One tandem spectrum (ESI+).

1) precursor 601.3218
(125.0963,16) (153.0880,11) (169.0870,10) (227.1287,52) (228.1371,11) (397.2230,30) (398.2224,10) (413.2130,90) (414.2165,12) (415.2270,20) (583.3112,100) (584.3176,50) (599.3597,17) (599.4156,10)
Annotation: Ion formula C30H49O12+; adduct and structure open. A better scan would help confirm this. Retention 4.9 min.
